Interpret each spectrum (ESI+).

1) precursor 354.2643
mz:67.055 ab:7 (C5H7+)
mz:81.070 ab:16 (C6H9+)
mz:82.945 ab:11
mz:90.977 ab:23
mz:95.086 ab:9 (C7H11+)
mz:97.065 ab:8 (C6H9O+)
mz:103.076 ab:41 (C5H11O2+)
mz:107.086 ab:14 (C8H11+)
mz:149.132 ab:10 (C11H17+)
mz:158.964 ab:8
mz:165.091 ab:11 (C10H13O2+ loss of C10H23NO2)
mz:179.107 ab:13 (C11H15O2+ loss of C9H21NO2)
mz:193.123 ab:100 (C12H17O2+ loss of C8H19NO2)
mz:194.126 ab:12
mz:245.191 ab:9 (C17H25O+ loss of C3H11NO3)
mz:291.196 ab:54 (C18H27O3+ loss of C2H9NO)
mz:292.200 ab:12
mz:308.900 ab:13
Call: Ion C20H36NO4+, likely [M+NH4]+ of C20H32O4; structure open. Eluted at 5.3 min.

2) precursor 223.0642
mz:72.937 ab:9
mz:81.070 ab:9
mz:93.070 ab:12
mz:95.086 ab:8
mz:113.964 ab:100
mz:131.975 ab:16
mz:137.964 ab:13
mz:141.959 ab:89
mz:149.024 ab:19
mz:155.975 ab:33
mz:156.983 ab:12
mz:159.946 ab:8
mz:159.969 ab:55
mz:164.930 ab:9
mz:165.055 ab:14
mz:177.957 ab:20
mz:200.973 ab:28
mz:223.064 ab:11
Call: Likely inorganic or metal-containing ion. Eluted at 5.2 min.

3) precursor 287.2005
mz:69.070 ab:8 (C5H9+)
mz:71.086 ab:8 (C5H11+)
mz:81.070 ab:15 (C6H9+)
mz:85.065 ab:78 (C5H9O+)
mz:90.977 ab:100
mz:95.086 ab:18 (C7H11+ loss of C12H16O2)
mz:109.101 ab:8 (C8H13+ loss of C11H14O2)
mz:113.060 ab:48 (C6H9O2+ loss of C13H18)
mz:121.101 ab:8 (C9H13+ loss of C10H14O2)
mz:169.101 ab:15 (C13H13+ loss of C6H14O2)
mz:175.016 ab:8
mz:209.133 ab:16 (C16H17+ loss of C3H10O2)
mz:211.148 ab:14 (C16H19+ loss of C3H8O2)
mz:212.237 ab:9
mz:220.935 ab:22
mz:251.179 ab:28 (C19H23+ loss of 2 H2O)
mz:269.190 ab:14 (C19H25O+ loss of H2O)
mz:287.198 ab:9 (C19H27O2+ (precursor))
Call: Ion formula probably C19H27O2+. This spectrum alone may not be enough to confirm it. Eluted at 5.3 min.

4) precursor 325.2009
mz:57.070 ab:15 (C4H9+)
mz:81.070 ab:6 (C6H9+)
mz:95.086 ab:6 (C7H11+)
mz:98.984 ab:6
mz:111.044 ab:4 (C6H7O2+)
mz:121.101 ab:6 (C9H13+)
mz:123.081 ab:6 (C8H11O+)
mz:153.055 ab:6 (C8H9O3+ loss of C10H20O2)
mz:181.050 ab:6 (C9H9O4+ loss of C9H20O)
mz:191.107 ab:6 (C12H15O2+ loss of C6H14O3)
mz:209.117 ab:100 (C12H17O3+ loss of C6H12O2)
mz:210.121 ab:12
mz:237.112 ab:99 (C13H17O4+ loss of C5H12O)
mz:238.115 ab:15
mz:269.138 ab:20 (C14H21O5+ loss of C4H8)
mz:270.141 ab:4
mz:293.174 ab:9 (C17H25O4+ loss of CH4O)
mz:325.200 ab:7 (C18H29O5+ (precursor))
Call: Ion C18H29O5+, likely [M+H]+ of C18H28O5; structure open. Eluted at 5.2 min.

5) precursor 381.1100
mz:57.070 ab:87 (C4H9+)
mz:58.074 ab:7
mz:64.978 ab:8
mz:69.070 ab:9 (C5H9+)
mz:71.086 ab:55 (C5H11+)
mz:85.101 ab:68 (C6H13+)
mz:89.060 ab:100
mz:90.977 ab:8
mz:91.890 ab:13
mz:107.071 ab:8 (C4H11O3+)
mz:133.086 ab:29
mz:151.097 ab:9 (C6H15O4+)
mz:177.113 ab:7
mz:195.123 ab:44
mz:315.192 ab:9
mz:363.310 ab:26
mz:364.313 ab:14
mz:381.110 ab:12 (C20H22KO5+ (precursor))
Call: [M+K]+ of C20H22O5; best candidate, uncertain: Di(propylene glycol) dibenzoate, CC(COCC(C)OC(=O)c1ccccc1)OC(=O)c1ccccc1. Class: Benzene and substituted derivatives. Another ion of the same compound would help confirm this. Eluted at 5.7 min.

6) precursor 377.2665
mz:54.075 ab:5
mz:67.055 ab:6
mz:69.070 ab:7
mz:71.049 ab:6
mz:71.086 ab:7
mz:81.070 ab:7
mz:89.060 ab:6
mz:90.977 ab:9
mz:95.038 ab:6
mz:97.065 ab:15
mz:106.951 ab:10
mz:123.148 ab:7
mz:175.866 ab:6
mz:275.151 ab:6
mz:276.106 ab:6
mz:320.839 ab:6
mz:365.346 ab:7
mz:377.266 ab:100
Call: Ion formula probably C21H38NaO4+. Another ion of the same compound would help confirm this. Eluted at 5.4 min.

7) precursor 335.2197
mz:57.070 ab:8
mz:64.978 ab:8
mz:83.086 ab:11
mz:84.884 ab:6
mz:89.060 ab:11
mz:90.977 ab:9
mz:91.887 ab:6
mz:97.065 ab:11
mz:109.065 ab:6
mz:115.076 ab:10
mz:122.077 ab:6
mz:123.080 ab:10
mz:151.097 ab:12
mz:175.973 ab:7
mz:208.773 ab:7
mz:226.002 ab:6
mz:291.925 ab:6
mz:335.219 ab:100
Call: Ion formula C18H32NaO4+; adduct and structure open. Another ion of the same compound would help confirm this. Eluted at 5.6 min.

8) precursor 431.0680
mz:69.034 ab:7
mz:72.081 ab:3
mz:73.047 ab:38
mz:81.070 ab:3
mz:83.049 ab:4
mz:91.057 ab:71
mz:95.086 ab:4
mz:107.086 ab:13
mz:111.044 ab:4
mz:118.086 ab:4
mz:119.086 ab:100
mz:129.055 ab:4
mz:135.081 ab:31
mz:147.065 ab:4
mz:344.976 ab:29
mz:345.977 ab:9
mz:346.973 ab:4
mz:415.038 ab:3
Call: Fragments with one fitting formula: 135.081 C9H11O+, 119.086 C9H11+, 107.086 C8H11+, 69.034 C4H5O+. No formula scored well. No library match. Eluted at 5.0 min.

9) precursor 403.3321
mz:57.929 ab:6
mz:59.050 ab:9 (C3H7O+)
mz:69.070 ab:8 (C5H9+)
mz:80.948 ab:6
mz:81.070 ab:11 (C6H9+)
mz:83.060 ab:100 (C4H7N2+)
mz:89.060 ab:14
mz:90.977 ab:11
mz:95.086 ab:18 (C7H11+)
mz:103.073 ab:6
mz:134.027 ab:29
mz:149.097 ab:7 (C10H13O+)
mz:233.269 ab:7
mz:237.102 ab:6
mz:260.000 ab:7
mz:297.247 ab:6
mz:376.792 ab:6
mz:403.332 ab:85 (C25H43N2O2+ (precursor))
Call: Ion formula probably C25H43N2O2+. Eluted at 5.3 min.
Ranked candidates for C25H42N2O2 [M+H]+: 7-cyclohexyl-4-(3H-pyrrol-2-ylamino)pentadec-2-enoic acid, CCCCCCCCC(CCC(C=CC(=O)O)NC1=NC=CC1)C1CCCCC1: 30%; 7-cyclohexyl-4-(1H-pyrrol-2-ylamino)pentadec-2-enoic acid, CCCCCCCCC(CCC(C=CC(=O)O)Nc1ccc[nH]1)C1CCCCC1: 30%; not listed: 40%

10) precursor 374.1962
mz:60.062 ab:4
mz:69.070 ab:7 (C5H9+)
mz:83.086 ab:6 (C6H11+)
mz:90.977 ab:25
mz:97.065 ab:10 (C6H9O+)
mz:99.044 ab:9 (C5H7O2+)
mz:101.060 ab:6 (C5H9O2+)
mz:105.034 ab:16 (C7H5O+)
mz:109.101 ab:7 (C8H13+)
mz:119.949 ab:5
mz:163.075 ab:100 (C10H11O2+)
mz:164.079 ab:14
mz:251.980 ab:5
mz:312.660 ab:5
mz:321.278 ab:6
mz:335.166 ab:12
Call: Ion C21H28NO5+, likely [M+NH4]+ of C21H24O5; structure open. Class: Benzene and substituted derivatives. Eluted at 5.7 min.
Ranked candidates for C21H24O5 [M+NH4]+: CC(COC(C)C(C)OC(=O)c1ccccc1)OC(=O)c1ccccc1 (in silico): 16%; not listed: 84%

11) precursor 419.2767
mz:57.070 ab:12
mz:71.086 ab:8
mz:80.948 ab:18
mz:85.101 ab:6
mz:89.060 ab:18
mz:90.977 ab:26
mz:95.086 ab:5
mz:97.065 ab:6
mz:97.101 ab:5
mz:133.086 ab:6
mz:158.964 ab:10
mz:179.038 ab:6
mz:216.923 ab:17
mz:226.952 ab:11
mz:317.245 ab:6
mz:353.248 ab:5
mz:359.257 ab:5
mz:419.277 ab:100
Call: Ion formula probably C23H40NaO5+. This scan alone may not settle the call. Eluted at 5.5 min.

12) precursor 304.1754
mz:69.034 ab:4
mz:81.070 ab:2
mz:90.977 ab:10
mz:91.054 ab:5 (C7H7+)
mz:113.060 ab:100 (C6H9O2+ loss of C8H17NO4)
mz:114.063 ab:6
mz:180.102 ab:2
mz:199.170 ab:4
mz:212.238 ab:3
Call: [M+NH4]+ of C14H22O6, probably C=C(C)C(=O)OCCOCCOCCOC(=O)C(=C)C. Class: Carboxylic acids and derivatives. Eluted at 5.1 min.
Ranked candidates for C14H22O6 [M+NH4]+: C=C(C)C(=O)OCCOCCOCCOC(=O)C(=C)C: 74%; not listed: 26%

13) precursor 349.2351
mz:69.070 ab:5 (C5H9+)
mz:81.070 ab:8 (C6H9+)
mz:82.945 ab:7
mz:83.086 ab:3 (C6H11+)
mz:90.977 ab:9
mz:91.888 ab:5
mz:95.085 ab:6 (C7H11+)
mz:109.101 ab:7 (C8H13+)
mz:113.060 ab:16 (C6H9O2+)
mz:119.885 ab:4
mz:128.954 ab:5
mz:165.091 ab:11 (C10H13O2+ loss of C9H21NaO2)
mz:166.169 ab:4
mz:167.041 ab:4
mz:239.163 ab:4 (C14H23O3+ loss of C5H11NaO)
mz:349.235 ab:100 (C19H34NaO4+ (precursor))
Call: Ion formula probably C19H34NaO4+. May be an in-source fragment. Eluted at 5.3 min.

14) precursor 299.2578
mz:55.055 ab:32 (C4H7+)
mz:57.070 ab:70 (C4H9+)
mz:67.055 ab:43 (C5H7+)
mz:69.070 ab:79 (C5H9+)
mz:71.086 ab:73 (C5H11+)
mz:81.070 ab:93 (C6H9+)
mz:83.086 ab:49 (C6H11+)
mz:85.101 ab:29 (C6H13+)
mz:89.060 ab:31
mz:93.070 ab:22 (C7H9+)
mz:95.085 ab:100 (C7H11+)
mz:97.101 ab:50 (C7H13+)
mz:107.086 ab:28 (C8H11+ loss of C10H24O3)
mz:109.101 ab:53 (C8H13+ loss of C10H22O3)
mz:123.117 ab:43 (C9H15+ loss of C9H20O3)
mz:135.117 ab:25 (C10H15+ loss of C8H20O3)
mz:155.143 ab:21 (C10H19O+ loss of C8H16O2)
mz:265.216 ab:25 (C17H29O2+ loss of CH6O)
Call: Ion C18H35O3+, likely [M+H]+ of C18H34O3; structure open. Class: Fatty Acyls. Eluted at 5.1 min.
Ranked candidates for C18H34O3 [M+H]+: 9-Oxooctadecanoic acid, CCCCCCCCCC(=O)CCCCCCCC(=O)O: 30%; 10-Oxooctadecanoic acid, CCCCCCCCC(=O)CCCCCCCCC(=O)O: 5%; FA 18:1+1O, CCCCCCCCC1OC1CCCCCCCC(=O)O: 4%; not listed: 61%

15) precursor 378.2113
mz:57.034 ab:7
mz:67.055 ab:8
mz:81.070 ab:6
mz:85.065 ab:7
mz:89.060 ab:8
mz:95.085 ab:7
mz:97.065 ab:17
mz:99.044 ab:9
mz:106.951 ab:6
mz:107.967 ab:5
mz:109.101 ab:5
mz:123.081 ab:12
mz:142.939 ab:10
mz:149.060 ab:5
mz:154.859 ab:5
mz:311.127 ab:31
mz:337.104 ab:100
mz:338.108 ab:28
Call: Ion formula probably C17H32NO8+. This scan alone may not settle the call. Much of the strong signal is not assigned to this ion. Eluted at 5.1 min.
